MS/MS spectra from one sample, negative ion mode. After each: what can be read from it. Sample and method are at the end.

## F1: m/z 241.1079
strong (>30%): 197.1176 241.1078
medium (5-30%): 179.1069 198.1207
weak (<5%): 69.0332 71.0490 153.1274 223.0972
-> Best ion formula, uncertain: C12H17O5-. This spectrum alone may not be enough to confirm it. CE 27.5.

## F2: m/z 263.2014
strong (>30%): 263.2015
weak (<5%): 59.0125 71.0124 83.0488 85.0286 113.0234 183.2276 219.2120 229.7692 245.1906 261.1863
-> Neutral losses: H2O to 245.1906, CO2 to 219.2120. CE 27.5.

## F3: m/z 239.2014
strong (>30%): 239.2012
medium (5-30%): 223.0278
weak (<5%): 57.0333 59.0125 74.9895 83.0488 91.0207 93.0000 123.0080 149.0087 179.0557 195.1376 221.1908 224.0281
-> C15H27O2-; most likely C15H28O2 as [M-H]-. No structure assigned. CE 27.5.

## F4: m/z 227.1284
strong (>30%): 209.1177
medium (5-30%): 83.0490 163.1118 165.1275 210.1212 227.1288
weak (<5%): 59.0125 80.0254 81.0331 84.0204 183.1384 199.1332
-> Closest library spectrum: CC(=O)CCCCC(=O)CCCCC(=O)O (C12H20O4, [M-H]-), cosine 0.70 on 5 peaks; too weak to name it. Ranked ion formulas (unconfirmed): C12H19O4- (score 0.94, explains 0%). Neutral losses: H2O to 209.1177. CE 27.5.

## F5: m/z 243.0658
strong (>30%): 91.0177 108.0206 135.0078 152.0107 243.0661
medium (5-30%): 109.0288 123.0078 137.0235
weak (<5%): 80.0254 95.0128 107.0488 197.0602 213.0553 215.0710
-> The ion is C14H11O4-. CE 27.5.

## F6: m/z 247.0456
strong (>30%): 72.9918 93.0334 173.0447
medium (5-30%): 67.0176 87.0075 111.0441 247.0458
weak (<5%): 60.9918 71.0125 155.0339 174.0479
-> The ion is C9H11O8-. CE 27.5.

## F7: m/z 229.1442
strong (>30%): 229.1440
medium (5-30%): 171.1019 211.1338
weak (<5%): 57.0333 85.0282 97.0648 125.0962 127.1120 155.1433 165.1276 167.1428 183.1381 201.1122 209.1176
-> Neutral losses: H2O to 211.1338, CH2O2 to 183.1381, CH2O2 + H2O to 165.1276, C2H2O3 to 155.1433. CE 27.5.

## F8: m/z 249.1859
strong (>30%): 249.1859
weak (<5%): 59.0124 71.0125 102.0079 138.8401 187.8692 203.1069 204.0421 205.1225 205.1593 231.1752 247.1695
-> C16H25O2-; most likely C16H26O2 as [M-H]-. No structure assigned. CE 27.5.

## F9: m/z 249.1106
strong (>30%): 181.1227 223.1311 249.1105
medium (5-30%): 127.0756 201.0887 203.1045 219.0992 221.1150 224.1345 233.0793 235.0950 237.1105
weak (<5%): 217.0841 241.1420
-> Neutral losses: CO to 221.1150, CH2O2 to 203.1045. CE 27.5.

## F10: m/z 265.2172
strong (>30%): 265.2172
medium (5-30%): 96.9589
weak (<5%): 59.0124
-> Best ion formula, uncertain: C17H29O2-. CE 27.5.

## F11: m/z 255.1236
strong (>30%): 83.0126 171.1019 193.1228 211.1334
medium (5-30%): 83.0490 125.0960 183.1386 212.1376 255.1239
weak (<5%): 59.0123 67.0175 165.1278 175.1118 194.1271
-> Best ion formula, uncertain: C13H19O5-. This spectrum alone may not be enough to confirm it. Confidence 0.81. CE 27.5.
Fragment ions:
  m/z 255.1239 C13H19O5- precursor
  m/z 211.1334 C12H19O3- loss of CO2
  m/z 193.1228 C12H17O2- loss of CH2O3
  m/z 183.1386 C11H19O2- loss of C2O3

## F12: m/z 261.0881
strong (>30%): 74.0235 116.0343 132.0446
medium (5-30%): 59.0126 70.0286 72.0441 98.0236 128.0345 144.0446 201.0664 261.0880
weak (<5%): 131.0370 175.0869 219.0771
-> Best ion formula, uncertain: C13H13N2O4-. This spectrum alone may not be enough to confirm it. CE 27.5.

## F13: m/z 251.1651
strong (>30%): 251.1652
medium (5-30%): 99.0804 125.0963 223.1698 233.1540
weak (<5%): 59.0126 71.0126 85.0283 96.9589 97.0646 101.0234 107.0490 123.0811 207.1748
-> C15H23O3-; most likely C15H24O3 as [M-H]-. No structure assigned. CE 27.5.

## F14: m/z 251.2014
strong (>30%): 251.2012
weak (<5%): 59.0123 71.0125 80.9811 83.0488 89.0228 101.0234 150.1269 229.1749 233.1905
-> The ion is C16H27O2-. CE 27.5.

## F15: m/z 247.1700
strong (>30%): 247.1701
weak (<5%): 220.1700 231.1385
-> The ion is C16H23O2-. CE 27.5.

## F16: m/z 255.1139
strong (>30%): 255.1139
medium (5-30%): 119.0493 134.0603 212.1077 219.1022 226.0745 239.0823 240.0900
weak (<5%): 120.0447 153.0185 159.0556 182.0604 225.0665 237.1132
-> Neutral losses: HNCO to 212.1077. CE 27.5.

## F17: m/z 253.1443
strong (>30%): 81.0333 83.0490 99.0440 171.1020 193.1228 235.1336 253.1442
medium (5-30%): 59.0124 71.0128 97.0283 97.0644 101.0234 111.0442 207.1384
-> Neutral losses: H2O to 235.1336, CH2O2 to 207.1384, C2H4O2 to 193.1228. CE 27.5.

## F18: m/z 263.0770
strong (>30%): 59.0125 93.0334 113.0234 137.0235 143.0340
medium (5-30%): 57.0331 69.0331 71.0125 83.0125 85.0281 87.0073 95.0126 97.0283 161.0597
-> C10H15O8-; most likely C10H16O8 as [M-H]-. No structure assigned. CE 27.5.

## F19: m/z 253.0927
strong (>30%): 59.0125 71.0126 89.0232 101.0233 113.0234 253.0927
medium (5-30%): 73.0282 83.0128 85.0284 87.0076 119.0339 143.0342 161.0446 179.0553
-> Best ion formula, uncertain: C9H17O8-. This spectrum alone may not be enough to confirm it. CE 27.5.

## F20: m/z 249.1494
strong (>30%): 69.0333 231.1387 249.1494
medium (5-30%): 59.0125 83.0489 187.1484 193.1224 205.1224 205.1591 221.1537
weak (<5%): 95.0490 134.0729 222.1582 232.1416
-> Best ion formula, uncertain: C15H21O3-. This spectrum alone may not be enough to confirm it. CE 27.5.

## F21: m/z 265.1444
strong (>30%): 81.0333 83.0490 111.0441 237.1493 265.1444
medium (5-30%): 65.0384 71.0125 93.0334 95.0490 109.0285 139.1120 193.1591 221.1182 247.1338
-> Neutral losses: H2O to 247.1338, CO to 237.1493. CE 27.5.

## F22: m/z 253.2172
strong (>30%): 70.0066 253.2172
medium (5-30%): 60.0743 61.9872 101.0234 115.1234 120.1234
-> The ion is C16H29O2-. CE 27.5.

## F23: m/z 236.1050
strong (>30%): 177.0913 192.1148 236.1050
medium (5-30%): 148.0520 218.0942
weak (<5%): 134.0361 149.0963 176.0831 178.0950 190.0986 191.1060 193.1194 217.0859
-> Neutral losses: H2O to 218.0942, CO2 to 192.1148. CE 27.5.

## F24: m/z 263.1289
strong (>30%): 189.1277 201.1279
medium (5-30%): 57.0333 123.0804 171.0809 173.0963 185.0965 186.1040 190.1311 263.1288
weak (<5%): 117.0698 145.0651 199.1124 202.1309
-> C15H19O4-; most likely C15H20O4 as [M-H]-. No structure assigned. CE 27.5.

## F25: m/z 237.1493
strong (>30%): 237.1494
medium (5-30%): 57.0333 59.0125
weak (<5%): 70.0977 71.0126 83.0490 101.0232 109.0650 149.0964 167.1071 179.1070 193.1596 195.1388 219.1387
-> Neutral losses: C2H2O to 195.1388, CO2 to 193.1596. CE 27.5.

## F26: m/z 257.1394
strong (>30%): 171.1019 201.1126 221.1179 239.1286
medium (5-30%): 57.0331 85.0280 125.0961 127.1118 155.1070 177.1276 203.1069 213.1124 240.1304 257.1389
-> Neutral losses: H2O to 239.1286, 2 H2O to 221.1179. CE 27.5.

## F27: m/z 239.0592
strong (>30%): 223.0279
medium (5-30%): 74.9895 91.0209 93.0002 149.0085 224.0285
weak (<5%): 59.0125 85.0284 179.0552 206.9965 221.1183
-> Ranked ion formulas (unconfirmed): C8H15O6S- (score 0.16, explains 29%). CE 27.5.

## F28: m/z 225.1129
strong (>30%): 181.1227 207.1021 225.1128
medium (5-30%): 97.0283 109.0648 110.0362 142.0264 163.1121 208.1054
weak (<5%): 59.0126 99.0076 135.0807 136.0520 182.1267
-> Best ion formula, uncertain: C12H17O4-. This spectrum alone may not be enough to confirm it. Confidence 0.74. CE 27.5.
Fragment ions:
  m/z 225.1128 C12H17O4- precursor
  m/z 207.1021 C12H15O3- loss of H2O
  m/z 163.1121 C11H15O- loss of CH2O3

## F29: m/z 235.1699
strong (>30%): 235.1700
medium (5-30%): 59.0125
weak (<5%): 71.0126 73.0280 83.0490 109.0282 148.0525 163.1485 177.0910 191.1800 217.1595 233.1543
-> Neutral losses: H2O to 217.1595, CO2 to 191.1800. CE 27.5.

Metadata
Study organism: Morus alba
MS platform: Q Exactive
Project: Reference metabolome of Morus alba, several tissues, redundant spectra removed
